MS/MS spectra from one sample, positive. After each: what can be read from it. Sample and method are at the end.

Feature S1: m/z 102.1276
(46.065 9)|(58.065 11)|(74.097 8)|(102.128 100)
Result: Likely Triethylamine, CCN(CC)CC (C6H15N, [M+H]+). Likely class: Organonitrogen compounds. Confidence 0.71. The spectrum may be mixed. It comes off at 444 s. Energy setting: 50.
Peaks: m/z 46.065 C2H8N+ (loss of C4H8) | m/z 58.065 C3H8N+ (loss of C3H8) | m/z 74.097 C4H12N+ (loss of C2H4) | m/z 102.128 precursor
Possible structures for C6H15N [M+H]+ (probability): Triethylamine, CCN(CC)CC: 0.71 | not listed: 0.29

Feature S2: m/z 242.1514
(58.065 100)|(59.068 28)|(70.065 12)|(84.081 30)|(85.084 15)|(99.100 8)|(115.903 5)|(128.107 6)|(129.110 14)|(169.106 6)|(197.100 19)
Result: Fragments with one fitting formula: 128.107 C7H14NO+, 84.081 C5H10N+, 70.065 C4H8N+, 58.065 C3H8N+. Often a marker: 84.081 (lysine or pipecolate immonium); isomers are possible. The spectrum may be mixed. It comes off at 444 s. Energy setting: 50.

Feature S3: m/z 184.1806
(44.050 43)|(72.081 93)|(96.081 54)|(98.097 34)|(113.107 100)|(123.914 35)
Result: C10H22N3+; most likely C10H21N3 as [M+H]+. No structure assigned. Confidence 0.89. The spectrum may be mixed. It comes off at 444 s. Energy setting: 50.
Peaks: m/z 44.050 C2H6N+ | m/z 72.081 C4H10N+ | m/z 96.081 C6H10N+ (loss of C4H12N2) | m/z 98.097 C6H12N+ (loss of C4H10N2) | m/z 113.107 C6H13N2+ (loss of C4H9N)
Possible structures for C10H21N3 [M+H]+ (probability): N'-(3,4,5,6-tetrahydro-2H-azepin-7-yl)butane-1,4-diamine, NCCCCNC1=NCCCCC1: 0.18 | not listed: 0.82

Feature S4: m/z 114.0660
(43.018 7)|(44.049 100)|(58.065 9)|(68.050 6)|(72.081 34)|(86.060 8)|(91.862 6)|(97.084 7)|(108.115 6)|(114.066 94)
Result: Likely Creatinine, CN1CC(=O)NC1=N (C4H7N3O, [M+H]+). Likely class: Carboxylic acids and derivatives. Confidence 0.86. It comes off at 444 s. Energy setting: 50.
Peaks: m/z 43.018 C2H3O+ (loss of C2H5N3) | m/z 44.049 C2H6N+ (loss of C2H2N2O) | m/z 58.065 C3H8N+ (loss of CN2O) | m/z 114.066 precursor
Possible structures for C4H7N3O [M+H]+ (probability): Creatinine, CN1CC(=O)NC1=N: 0.86 | not listed: 0.14

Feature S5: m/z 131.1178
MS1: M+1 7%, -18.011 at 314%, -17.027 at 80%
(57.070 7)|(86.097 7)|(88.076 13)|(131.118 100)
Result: C6H15N2O+; most likely C6H14N2O as [M+H]+. No structure assigned. Confidence 0.74. It comes off at 445 s. Energy setting: 50.
Peaks: m/z 57.070 C4H9+ (loss of C2H6N2O) | m/z 86.097 C5H12N+ (loss of CH3NO) | m/z 88.076 C4H10NO+ (loss of C2H5N) | m/z 131.118 precursor

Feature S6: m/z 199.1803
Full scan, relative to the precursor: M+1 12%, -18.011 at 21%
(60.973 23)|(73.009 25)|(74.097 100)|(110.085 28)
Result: Ion formula probably C11H23N2O+. Confidence 0.79. It comes off at 445 s. Energy setting: 50.
Peaks: m/z 74.097 C4H12N+

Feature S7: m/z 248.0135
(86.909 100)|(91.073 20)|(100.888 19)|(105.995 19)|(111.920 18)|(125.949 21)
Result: Reads as inorganic or metal-containing ion. Confidence 0.65. It comes off at 445 s. Energy setting: 50.

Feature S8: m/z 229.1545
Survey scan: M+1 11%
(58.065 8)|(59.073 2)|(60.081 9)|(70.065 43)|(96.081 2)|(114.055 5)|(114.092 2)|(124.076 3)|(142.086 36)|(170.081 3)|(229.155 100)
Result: Tentatively Tmap, CC(C(=O)N1CCCC1C(=O)[O-])[N+](C)(C)C (C11H21N2O3, [M]+). Likely class: Carboxylic acids and derivatives. Confidence 0.70. It comes off at 445 s. Energy setting: 50.
Peaks: m/z 58.065 C3H8N+ | m/z 60.081 C3H10N+ | m/z 70.065 C4H8N+ | m/z 96.081 C6H10N+ | m/z 114.055 C5H8NO2+ | m/z 114.092 C6H12NO+ | m/z 124.076 C7H10NO+ | m/z 142.086 C7H12NO2+ (loss of C4H9NO) | m/z 170.081 C8H12NO3+ (loss of C3H9N) | m/z 229.155 precursor
Possible structures for C11H20N2O3 [M]+ (probability): Tmap, CC(C(=O)N1CCCC1C(=O)[O-])[N+](C)(C)C: 0.70 | not listed: 0.30

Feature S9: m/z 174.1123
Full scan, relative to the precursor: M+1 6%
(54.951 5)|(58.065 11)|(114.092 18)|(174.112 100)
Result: C8H16NO3+; most likely C8H15NO3 as [M+H]+. No structure assigned. Confidence 0.85. It comes off at 445 s. Energy setting: 50.
Peaks: m/z 58.065 C3H8N+ | m/z 114.092 C6H12NO+ (loss of C2H4O2) | m/z 174.112 precursor
Possible structures for C8H15NO3 [M+H]+ (probability): 6-Acetamidohexanoic acid, CC(=O)NCCCCCC(=O)O: 0.31 | not listed: 0.69

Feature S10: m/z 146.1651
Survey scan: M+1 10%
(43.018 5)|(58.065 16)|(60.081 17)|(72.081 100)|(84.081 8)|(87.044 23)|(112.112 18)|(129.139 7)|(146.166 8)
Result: Likely spermidine, NCCCCNCCCN (C7H19N3, [M+H]+). Likely class: Organonitrogen compounds. Confidence 0.89. It comes off at 445 s. Energy setting: 50.
Peaks: m/z 58.065 C3H8N+ (loss of C4H12N2) | m/z 60.081 C3H10N+ (loss of C4H10N2) | m/z 72.081 C4H10N+ (*CCCCN) | m/z 129.139 C7H17N2+ (loss of NH3) | m/z 146.166 precursor
Possible structures for C7H19N3 [M+H]+ (probability): spermidine, NCCCCNCCCN: 0.89 | not listed: 0.11

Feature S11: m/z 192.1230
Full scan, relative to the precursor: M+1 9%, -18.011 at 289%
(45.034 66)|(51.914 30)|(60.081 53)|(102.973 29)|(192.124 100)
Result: C8H18NO4+; most likely C8H17NO4 as [M+H]+. No structure assigned. Confidence 0.82. It comes off at 445 s. Energy setting: 50.
Peaks: m/z 45.034 C2H5O+ | m/z 60.081 C3H10N+ | m/z 192.124 precursor

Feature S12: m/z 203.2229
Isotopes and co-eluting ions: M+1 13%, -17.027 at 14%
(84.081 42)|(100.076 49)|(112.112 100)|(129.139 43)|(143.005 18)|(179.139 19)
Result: Composition C10H27N4+; not identified further. A better scan would help confirm this. Much of the strong signal is not assigned to this ion. It comes off at 446 s. Energy setting: 50.

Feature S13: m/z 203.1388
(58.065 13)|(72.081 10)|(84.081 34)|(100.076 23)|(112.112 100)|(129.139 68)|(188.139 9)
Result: Tentatively N-Acetylisoputreanine, CC(=O)NCCCNCCCC(=O)O (C9H18N2O3, [M+H]+). Likely class: Carboxylic acids and derivatives. Confidence 0.54. The spectrum may be mixed. It comes off at 447 s. Energy setting: 50.
Peaks: m/z 58.065 C3H8N+ | m/z 72.081 C4H10N+ | m/z 84.081 C5H10N+ | m/z 100.076 C5H10NO+ | m/z 112.112 C7H14N+ (loss of C2H5NO3) | m/z 129.139 C7H17N2+ (loss of C2H2O3)
Possible structures for C9H18N2O3 [M+H]+ (probability): N-Acetylisoputreanine, CC(=O)NCCCNCCCC(=O)O: 0.54 | not listed: 0.46

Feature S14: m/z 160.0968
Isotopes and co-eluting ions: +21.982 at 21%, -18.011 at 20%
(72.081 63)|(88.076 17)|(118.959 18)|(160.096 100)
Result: Ion formula probably C7H14NO3+. Confidence 0.71. It comes off at 447 s. Energy setting: 50.
Peaks: m/z 72.081 C4H10N+ (loss of C3H4O3) | m/z 88.076 C4H10NO+ (loss of C3H4O2) | m/z 160.096 precursor

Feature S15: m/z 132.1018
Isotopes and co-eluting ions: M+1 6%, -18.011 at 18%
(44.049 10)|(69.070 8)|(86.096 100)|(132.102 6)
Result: Likely Leucine, CC(C)CC(N)C(=O)O or a close isomer (C6H13NO2, [M+H]+). Likely class: Carboxylic acids and derivatives. Confidence 0.82. It comes off at 447 s. Energy setting: 50.
Peaks: m/z 44.049 C2H6N+ (loss of C4H8O2) | m/z 69.070 C5H9+ (loss of CH5NO2) | m/z 86.096 C5H12N+ (loss of CH2O2) | m/z 132.102 precursor
Possible structures for C6H13NO2 [M+H]+ (probability): Leucine, CC(C)CC(N)C(=O)O: 0.82 | not listed: 0.18

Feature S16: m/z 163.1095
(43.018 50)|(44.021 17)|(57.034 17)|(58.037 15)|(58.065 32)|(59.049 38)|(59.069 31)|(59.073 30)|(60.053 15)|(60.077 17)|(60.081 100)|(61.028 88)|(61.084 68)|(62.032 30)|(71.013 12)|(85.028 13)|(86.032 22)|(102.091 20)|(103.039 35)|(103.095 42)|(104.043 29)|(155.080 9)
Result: Fragments with one fitting formula: 103.039 C4H7O3+, 102.091 C5H12NO+, 61.028 C2H5O2+, 60.081 C3H10N+, 59.049 C3H7O+, 58.065 C3H8N+, 57.034 C3H5O+, 43.018 C2H3O+. The spectrum may be mixed. It comes off at 447 s. Energy setting: 50.

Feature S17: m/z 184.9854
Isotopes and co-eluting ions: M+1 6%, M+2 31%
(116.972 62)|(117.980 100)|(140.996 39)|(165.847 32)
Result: Reads as inorganic or metal-containing ion. Confidence 0.65. It comes off at 448 s. Energy setting: 50.

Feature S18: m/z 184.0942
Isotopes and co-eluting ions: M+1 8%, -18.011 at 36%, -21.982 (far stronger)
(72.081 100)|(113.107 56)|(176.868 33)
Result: C7H15NNaO3+; most likely C7H15NO3 as [M+Na]+. No structure assigned. A better scan would help confirm this. Confidence 0.73. It comes off at 448 s. Energy setting: 50.
Peaks: m/z 72.081 C4H10N+

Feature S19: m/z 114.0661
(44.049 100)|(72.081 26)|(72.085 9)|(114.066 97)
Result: C4H8N3O+; most likely C4H7N3O as [M+H]+. No structure assigned. Confidence 0.83. It comes off at 449 s. Energy setting: 50.
Peaks: m/z 44.049 C2H6N+ (loss of C2H2N2O) | m/z 114.066 precursor
Possible structures for C4H7N3O [M+H]+ (probability): Creatinine, CN1CC(=O)NC1=N: 0.34 | not listed: 0.66

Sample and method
Species: Homo sapiens (uninfected)
Instrument: Thermo Orbitrap Exploris 240
Health: uninfected
Time: 12 h
Dose: 41 µM
Material: red blood cells
Sample: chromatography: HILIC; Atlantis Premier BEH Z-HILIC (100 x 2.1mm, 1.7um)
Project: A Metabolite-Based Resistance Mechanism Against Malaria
